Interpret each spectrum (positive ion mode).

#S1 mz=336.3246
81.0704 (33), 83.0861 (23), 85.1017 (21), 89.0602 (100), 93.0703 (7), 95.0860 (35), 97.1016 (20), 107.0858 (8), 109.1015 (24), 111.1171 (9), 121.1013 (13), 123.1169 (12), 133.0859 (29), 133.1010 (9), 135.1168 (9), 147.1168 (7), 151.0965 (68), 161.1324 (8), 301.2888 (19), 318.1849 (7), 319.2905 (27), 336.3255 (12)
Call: Ion formula probably C22H42NO+. This scan alone may not settle the call. Some main peaks are unassigned, so the spectrum may be mixed. Elutes at 7.0 min.

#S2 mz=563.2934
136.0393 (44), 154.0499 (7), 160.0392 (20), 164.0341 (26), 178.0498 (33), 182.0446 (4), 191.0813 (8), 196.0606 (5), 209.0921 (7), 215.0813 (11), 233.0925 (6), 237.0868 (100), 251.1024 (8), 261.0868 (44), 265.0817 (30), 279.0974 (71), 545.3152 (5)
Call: [M+H]+ of C29H42N2O9; a weak lead is CCCCCCCC1C(=O)OC(C)C(NC(=O)c2cccc(NC=O)c2O)C(=O)OC(C)C1OC(=O)CC(C)C or something close to it. Likely class: Benzene and substituted derivatives. (p = 0.52). Elutes at 7.0 min.
Peaks: m/z 136.0393 C7H6NO2+; m/z 154.0499 C7H8NO3+; m/z 160.0392 C9H6NO2+; m/z 164.0341 C8H6NO3+; m/z 178.0498 C9H8NO3+; m/z 182.0446 C8H8NO4+; m/z 191.0813 C10H11N2O2+; m/z 196.0606 C9H10NO4+; m/z 209.0921 C10H13N2O3+; m/z 215.0813 C12H11N2O2+; m/z 233.0925 C12H13N2O3+; m/z 237.0868 C11H13N2O4+; m/z 251.1024 C12H15N2O4+; m/z 261.0868 C13H13N2O4+; m/z 265.0817 C12H13N2O5+; m/z 279.0974 C13H15N2O5+

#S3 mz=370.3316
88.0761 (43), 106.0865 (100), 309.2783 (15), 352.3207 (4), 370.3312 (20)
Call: Likely the lipid FA 18:1 amide of diethanolamine (C22H43NO3, [M+H]+). (p = 0.77). Elutes at 7.1 min.
Peaks: m/z 88.0761 C4H10NO+; m/z 106.0865 C4H12NO2+; m/z 309.2783 C20H37O2+; m/z 352.3207 C22H42NO2+; m/z 370.3312 precursor

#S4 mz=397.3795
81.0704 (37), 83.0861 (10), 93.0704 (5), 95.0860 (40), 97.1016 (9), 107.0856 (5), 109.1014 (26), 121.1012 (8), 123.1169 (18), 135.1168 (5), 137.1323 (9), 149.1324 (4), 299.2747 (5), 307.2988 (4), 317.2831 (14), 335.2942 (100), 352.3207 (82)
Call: Mass differences fit C2H7N to 352.3207. Small ions: 137.1323 C10H17+, 135.1168 C10H15+, 123.1169 C9H15+, 121.1012 C9H13+, 109.1014 C8H13+, 97.1016 C7H13+, 95.0860 C7H11+, 83.0861 C6H11+, 81.0704 C6H9+. Ranked ion formulas (unconfirmed): C24H49N2O2+ 0.21. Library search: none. Elutes at 7.1 min.

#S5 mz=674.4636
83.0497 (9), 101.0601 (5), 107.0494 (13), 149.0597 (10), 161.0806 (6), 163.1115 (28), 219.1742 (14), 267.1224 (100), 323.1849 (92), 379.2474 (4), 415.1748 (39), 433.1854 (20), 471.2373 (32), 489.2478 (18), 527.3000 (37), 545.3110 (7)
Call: [M+NH4]+ of C39H60O8, probably CC(C)(C)c1cc(CCC(=O)OCC(CO)(CO)COC(=O)CCc2cc(C(C)(C)C)c(O)c(C(C)(C)C)c2)cc(C(C)(C)C)c1O. (p = 0.77). Elutes at 7.1 min.
Peaks: m/z 83.0497 C5H7O+; m/z 101.0601 C5H9O2+; m/z 107.0494 C7H7O+ hydroxybenzyl; m/z 149.0597 C9H9O2+; m/z 161.0806 C7H13O4+; m/z 163.1115 C11H15O+; m/z 219.1742 C15H23O+ (piece *Cc1cc(C(C)(C)C)c(O)c(C(C)(C)C)c1); m/z 267.1224 C14H19O5+; m/z 323.1849 C18H27O5+; m/z 379.2474 C22H35O5+; m/z 433.1854 C23H29O8+; m/z 489.2478 C27H37O8+; m/z 545.3110 C31H45O8+
Chance of each structure for C39H60O8 [M+NH4]+: CC(C)(C)c1cc(CCC(=O)OCC(CO)(CO)COC(=O)CCc2cc(C(C)(C)C)c(O)c(C(C)(C)C)c2)cc(C(C)(C)C)c1O: 77%; other: 23%

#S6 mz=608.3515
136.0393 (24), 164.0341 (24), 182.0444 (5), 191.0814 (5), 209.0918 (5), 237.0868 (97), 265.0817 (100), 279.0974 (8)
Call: Ion formula probably C31H50N3O9+. This scan alone may not settle the call. (p = 0.61). Elutes at 7.1 min.
Peaks: m/z 136.0393 C7H6NO2+; m/z 164.0341 C8H6NO3+; m/z 182.0444 C8H8NO4+; m/z 191.0814 C10H11N2O2+; m/z 209.0918 C10H13N2O3+; m/z 237.0868 C11H13N2O4+; m/z 265.0817 C12H13N2O5+; m/z 279.0974 C13H15N2O5+

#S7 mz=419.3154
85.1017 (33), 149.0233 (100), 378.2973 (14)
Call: Ion C26H43O4+, likely [M+H]+ of C26H42O4; structure open. (p = 0.99). Elutes at 7.1 min.
Peaks: m/z 85.1017 C6H13+; m/z 149.0233 C8H5O3+
Chance of each structure for C26H42O4 [M+H]+: Diisononyl phthalate, CC(C)CCCCCCOC(=O)c1ccccc1C(=O)OCCCCCCC(C)C: 30%; Bis(3,5,5-trimethylhexyl) phthalate, CC(CCOC(=O)c1ccccc1C(=O)OCCC(C)CC(C)(C)C)CC(C)(C)C: 6%; Dinonyl phthalate, CCCCCCCCCOC(=O)c1ccccc1C(=O)OCCCCCCCCC: 5%; other: 59%

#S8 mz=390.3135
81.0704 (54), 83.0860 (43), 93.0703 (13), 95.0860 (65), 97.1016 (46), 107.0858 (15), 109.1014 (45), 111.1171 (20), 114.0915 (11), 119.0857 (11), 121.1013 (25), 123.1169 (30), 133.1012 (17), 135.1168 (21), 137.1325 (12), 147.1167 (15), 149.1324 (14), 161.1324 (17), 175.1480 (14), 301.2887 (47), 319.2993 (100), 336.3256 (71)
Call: Small ions: 161.1324 C12H17+, 149.1324 C11H17+, 147.1167 C11H15+, 137.1325 C10H17+, 135.1168 C10H15+, 133.1012 C10H13+, 123.1169 C9H15+, 121.1013 C9H13+, 119.0857 C9H11+, 114.0915 C6H12NO+, 111.1171 C8H15+, 109.1014 C8H13+, 107.0858 C8H11+, 97.1016 C7H13+, 95.0860 C7H11+, 93.0703 C7H9+, 83.0860 C6H11+, 81.0704 C6H9+. No formula scored well. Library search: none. Elutes at 7.1 min.

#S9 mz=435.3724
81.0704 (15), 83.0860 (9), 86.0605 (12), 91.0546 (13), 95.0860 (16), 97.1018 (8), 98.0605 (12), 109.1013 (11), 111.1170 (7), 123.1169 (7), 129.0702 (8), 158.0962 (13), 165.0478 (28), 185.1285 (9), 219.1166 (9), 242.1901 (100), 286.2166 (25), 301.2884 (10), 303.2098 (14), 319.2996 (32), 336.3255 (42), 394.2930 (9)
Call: Small ions: 158.0962 C11H12N+, 129.0702 C10H9+, 123.1169 C9H15+, 111.1170 C8H15+, 109.1013 C8H13+, 98.0605 C5H8NO+, 97.1018 C7H13+, 95.0860 C7H11+, 91.0546 C7H7+, 86.0605 C4H8NO+, 83.0860 C6H11+, 81.0704 C6H9+. No formula scored well. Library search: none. Elutes at 7.1 min.

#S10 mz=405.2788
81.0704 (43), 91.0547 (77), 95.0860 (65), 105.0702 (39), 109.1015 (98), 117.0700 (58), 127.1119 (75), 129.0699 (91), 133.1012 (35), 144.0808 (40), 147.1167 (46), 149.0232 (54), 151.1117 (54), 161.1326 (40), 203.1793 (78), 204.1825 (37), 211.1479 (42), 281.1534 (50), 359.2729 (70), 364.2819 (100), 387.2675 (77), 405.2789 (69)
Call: The ion is C28H37O2+. This ion alone may not settle the call. (p = 0.96). Elutes at 7.2 min.
Peaks: m/z 81.0704 C6H9+; m/z 91.0547 C7H7+; m/z 95.0860 C7H11+; m/z 105.0702 C8H9+; m/z 109.1015 C8H13+; m/z 117.0700 C9H9+; m/z 127.1119 C8H15O+; m/z 129.0699 C10H9+; m/z 133.1012 C10H13+; m/z 147.1167 C11H15+; m/z 151.1117 C10H15O+; m/z 161.1326 C12H17+; m/z 203.1793 C15H23+; m/z 211.1479 C16H19+; m/z 281.1534 C19H21O2+; m/z 359.2729 C27H35+; m/z 387.2675 C28H35O+; m/z 405.2789 precursor

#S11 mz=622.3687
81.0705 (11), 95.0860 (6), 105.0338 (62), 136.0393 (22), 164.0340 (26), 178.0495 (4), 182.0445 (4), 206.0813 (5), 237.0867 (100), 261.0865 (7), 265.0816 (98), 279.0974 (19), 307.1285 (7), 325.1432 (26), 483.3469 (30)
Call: Small ions: 95.0860 C7H11+. Ranked ion formulas (unconfirmed): C32H52N3O9+ 0.11. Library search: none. Elutes at 7.2 min.

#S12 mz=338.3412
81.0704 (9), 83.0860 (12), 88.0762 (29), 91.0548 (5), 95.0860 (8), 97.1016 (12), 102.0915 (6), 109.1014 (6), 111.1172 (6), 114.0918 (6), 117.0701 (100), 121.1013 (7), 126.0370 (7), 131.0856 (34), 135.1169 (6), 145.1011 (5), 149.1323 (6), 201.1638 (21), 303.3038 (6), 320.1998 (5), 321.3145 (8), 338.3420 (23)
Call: Ion C22H44NO+, likely [M+H]+ of C22H43NO; structure open. Elutes at 7.2 min.

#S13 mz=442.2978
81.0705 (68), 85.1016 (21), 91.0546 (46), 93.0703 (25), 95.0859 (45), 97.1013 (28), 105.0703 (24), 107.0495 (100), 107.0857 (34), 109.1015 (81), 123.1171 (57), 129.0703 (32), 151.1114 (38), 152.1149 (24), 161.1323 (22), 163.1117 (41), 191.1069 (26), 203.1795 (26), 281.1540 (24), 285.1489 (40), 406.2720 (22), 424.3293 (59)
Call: Small ions: 163.1117 C11H15O+, 161.1323 C12H17+, 151.1114 C10H15O+, 129.0703 C10H9+, 123.1171 C9H15+, 109.1015 C8H13+, 107.0857 C8H11+, 107.0495 C7H7O+, 105.0703 C8H9+, 97.1013 C7H13+, 95.0859 C7H11+, 93.0703 C7H9+, 91.0546 C7H7+, 85.1016 C6H13+. Often a marker: 91.0546 (benzyl or tropylium); isomers are possible. No formula scored well. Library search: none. Elutes at 7.2 min.

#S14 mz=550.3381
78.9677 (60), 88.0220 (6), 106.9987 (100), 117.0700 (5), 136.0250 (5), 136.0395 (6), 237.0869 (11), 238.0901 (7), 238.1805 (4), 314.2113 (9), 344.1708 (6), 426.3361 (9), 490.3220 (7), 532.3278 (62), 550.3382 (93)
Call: Mass differences fit H2O to 532.3278. Small ions: 117.0700 C9H9+. No formula scored well. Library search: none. Elutes at 7.2 min.

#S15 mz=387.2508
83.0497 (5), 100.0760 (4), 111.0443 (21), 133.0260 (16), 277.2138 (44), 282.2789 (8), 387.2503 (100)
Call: Ion C22H36NaO4+, likely [M+Na]+ of C22H36O4; structure open. (p = 0.87). Elutes at 7.2 min.
Peaks: m/z 83.0497 C5H7O+; m/z 111.0443 C6H7O2+; m/z 133.0260 C6H6NaO2+; m/z 277.2138 C16H30NaO2+; m/z 387.2503 precursor
Chance of each structure for C22H36O4 [M+Na]+: CCCCCCC=CCCCCCCCC(=O)OCc1ccc(CO)o1 (in silico): 18%; other: 82%

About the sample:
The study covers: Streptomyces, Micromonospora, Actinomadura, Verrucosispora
Mass spectrometer: Q Exactive
Sample: extract: ethyl acetate; strain: PTE-040; material: bacterial culture crude extract; method: Q Exactive, C18, positive mode; medium: medium A1; time: 7 days
Dataset: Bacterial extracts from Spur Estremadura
